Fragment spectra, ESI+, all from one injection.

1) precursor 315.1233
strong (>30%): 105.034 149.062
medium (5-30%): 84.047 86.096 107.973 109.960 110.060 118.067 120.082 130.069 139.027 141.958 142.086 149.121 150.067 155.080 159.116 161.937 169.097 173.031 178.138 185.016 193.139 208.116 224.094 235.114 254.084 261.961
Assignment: By mass alone: 169.097 C8H13N2O2+, 159.116 C12H15+, 142.086 C7H12NO2+, 110.060 C6H8NO+, 86.096 C5H12N+. Observed at 2.7 min.

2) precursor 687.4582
strong (>30%): 327.230
medium (5-30%): 327.193 [C19H28NaO3+] 328.233 373.235 [C21H34NaO4+] 382.238 383.222 [C24H31O4+] 387.249 [C22H36NaO4+] 401.229 [C22H34NaO5+]
weak (<5%): 227.182 287.242 325.218 328.198 337.107 362.241 375.248
Assignment: Best ion formula, uncertain: C42H64NaO6+. Observed at 6.7 min.

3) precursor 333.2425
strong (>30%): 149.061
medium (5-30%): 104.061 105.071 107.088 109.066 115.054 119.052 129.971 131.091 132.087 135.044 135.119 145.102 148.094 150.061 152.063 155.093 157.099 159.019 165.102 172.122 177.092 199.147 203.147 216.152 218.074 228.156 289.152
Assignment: Best ion formula, uncertain: C21H33O3+. Much of the strong signal is not assigned to this ion. Observed at 6.8 min.

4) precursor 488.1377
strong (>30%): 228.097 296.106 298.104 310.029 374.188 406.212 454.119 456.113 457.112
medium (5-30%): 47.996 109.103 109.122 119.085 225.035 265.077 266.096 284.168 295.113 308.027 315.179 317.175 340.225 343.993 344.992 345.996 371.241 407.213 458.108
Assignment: Mass differences fit CH4O to 456.113. By mass alone: 119.085 C9H11+. Observed at 7.5 min.

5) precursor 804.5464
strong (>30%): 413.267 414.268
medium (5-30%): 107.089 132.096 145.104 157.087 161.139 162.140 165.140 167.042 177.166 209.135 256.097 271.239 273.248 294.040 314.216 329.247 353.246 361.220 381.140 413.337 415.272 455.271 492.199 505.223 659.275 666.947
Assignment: Best ion formula, uncertain: C48H76NaO8+. What was isolated is the M+1 isotope of that ion. Observed at 8.0 min.

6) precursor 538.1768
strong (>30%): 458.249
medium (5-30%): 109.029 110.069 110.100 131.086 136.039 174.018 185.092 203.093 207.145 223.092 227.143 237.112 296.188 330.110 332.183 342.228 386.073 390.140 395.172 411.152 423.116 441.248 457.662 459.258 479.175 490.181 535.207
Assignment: By mass alone: 131.086 C10H11+, 109.029 C6H5O2+. Observed at 6.2 min.

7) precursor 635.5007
strong (>30%): 327.230 [C20H32NaO2+] 329.247
medium (5-30%): 63.952 209.089 215.116 309.901 311.014 319.186 [C17H28NaO4+] 327.194 [C19H28NaO3+] 328.235 329.296 329.760 330.248 331.227 [C21H31O3+] 333.274 337.106 347.258 [C22H35O3+] 361.163 370.277 373.242 390.224 401.269 [C25H37O4+] 413.198 440.234 460.340 552.170 565.284 622.130
Assignment: Best ion formula, uncertain: C40H68NaO4+. Observed at 6.9 min.

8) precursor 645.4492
strong (>30%): 341.210
medium (5-30%): 111.083 125.036 131.095 153.050 157.099 157.127 164.107 168.037 207.188 215.052 253.072 291.228 [C17H32NaO2+] 298.942 327.231 327.259 338.108 339.149 339.198 341.276 342.212 343.216 359.247 366.163 415.246 463.562 562.188 604.096
Assignment: Best ion formula, uncertain: C40H62NaO5+. This ion alone may not settle the call. Observed at 6.7 min.

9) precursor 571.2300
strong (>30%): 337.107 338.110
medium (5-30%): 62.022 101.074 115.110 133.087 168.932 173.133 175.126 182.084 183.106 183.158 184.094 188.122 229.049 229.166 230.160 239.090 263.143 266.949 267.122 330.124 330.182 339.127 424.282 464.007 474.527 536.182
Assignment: By mass alone: 173.133 C13H17+. Observed at 3.8 min.

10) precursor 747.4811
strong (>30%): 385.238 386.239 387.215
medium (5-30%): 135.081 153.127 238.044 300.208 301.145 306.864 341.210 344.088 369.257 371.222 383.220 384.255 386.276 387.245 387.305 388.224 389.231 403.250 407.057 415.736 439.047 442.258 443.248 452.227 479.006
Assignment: By mass alone: 135.081 C9H11O+. Observed at 6.4 min.

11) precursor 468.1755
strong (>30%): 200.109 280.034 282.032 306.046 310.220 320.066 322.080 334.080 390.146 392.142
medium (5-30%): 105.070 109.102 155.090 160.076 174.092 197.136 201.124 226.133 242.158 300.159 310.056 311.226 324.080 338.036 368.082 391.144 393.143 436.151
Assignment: Mass differences fit CH4O to 436.151. By mass alone: 105.070 C8H9+. Observed at 6.6 min.

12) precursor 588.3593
strong (>30%): 187.145 [C9H19N2O2+] 215.140 [C10H19N2O3+] 243.134 [C11H19N2O4+]
medium (5-30%): 86.101 143.138 188.149 197.124 [C5H17N4O4+] 201.014 [C6H5N2O6+] 213.158 214.129 227.121 227.176 [C12H23N2O2+] 229.049 [C13H9O4+] 229.976 244.138 249.118 261.145 [C11H21N2O5+] 263.140 [C14H19N2O3+] 308.153 328.222 [C16H30N3O4+] 356.226 362.168 377.230 384.217 415.188 424.159 457.264 [C21H37N4O7+] 458.265 [C25H36N3O5+]
Assignment: Best ion formula, uncertain: C27H50N5O9+. Observed at 3.6 min.

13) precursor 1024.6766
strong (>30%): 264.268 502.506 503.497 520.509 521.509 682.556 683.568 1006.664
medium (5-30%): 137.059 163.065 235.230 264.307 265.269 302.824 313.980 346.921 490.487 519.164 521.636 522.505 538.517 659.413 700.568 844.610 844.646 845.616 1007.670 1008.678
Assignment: Ion C52H98NO18+, likely [M+H]+ of C52H97NO18; structure open. Observed at 8.7 min.

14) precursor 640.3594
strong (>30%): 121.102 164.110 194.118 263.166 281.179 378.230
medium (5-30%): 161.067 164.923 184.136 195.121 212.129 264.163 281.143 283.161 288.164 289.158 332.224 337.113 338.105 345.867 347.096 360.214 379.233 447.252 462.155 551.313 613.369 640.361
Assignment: By mass alone: 121.102 C9H13+. Observed at 6.4 min.

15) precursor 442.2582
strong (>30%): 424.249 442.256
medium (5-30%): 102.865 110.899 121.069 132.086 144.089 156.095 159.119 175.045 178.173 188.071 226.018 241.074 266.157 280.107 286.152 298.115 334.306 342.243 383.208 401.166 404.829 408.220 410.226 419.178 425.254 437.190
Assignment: Best ion formula, uncertain: C26H36NO5+. Observed at 6.6 min.

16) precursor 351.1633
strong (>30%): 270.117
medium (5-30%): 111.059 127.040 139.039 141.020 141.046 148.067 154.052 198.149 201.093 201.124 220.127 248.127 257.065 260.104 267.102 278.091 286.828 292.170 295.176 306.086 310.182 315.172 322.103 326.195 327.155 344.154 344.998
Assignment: By mass alone: 139.039 C7H7O3+. Observed at 4.3 min.

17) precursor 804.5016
strong (>30%): 385.234 [C17H38O7P+] 386.241 [C16H36NO9+] 442.257
medium (5-30%): 81.034 [C5H5O+] 93.071 99.861 109.104 135.081 [C9H11O+] 156.159 161.092 281.117 [C18H17O3+] 285.224 303.228 304.239 337.096 342.217 387.236 388.146 388.252 410.232 411.230 [C22H36O5P+] 424.265 [C30H34NO+] 425.249 [C30H33O2+] 427.268 [C23H39O7+] 438.282 443.260 500.225 [C20H39NO11P+] 588.366 [C30H55NO8P+]
Assignment: Best ion formula, uncertain: C41H75NO12P+. Observed at 6.6 min.

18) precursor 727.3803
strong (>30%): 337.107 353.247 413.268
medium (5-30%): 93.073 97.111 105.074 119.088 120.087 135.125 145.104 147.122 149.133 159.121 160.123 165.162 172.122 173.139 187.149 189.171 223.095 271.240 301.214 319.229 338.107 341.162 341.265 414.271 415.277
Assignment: By mass alone: 173.139 C7H17N4O+, 149.133 C11H17+. Observed at 8.0 min.

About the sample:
Study organism: Porites
Acquired on: maXis
Method: maXis QTOF
Data set: Coral Interface Metabolomics
Tags: Coral
Repository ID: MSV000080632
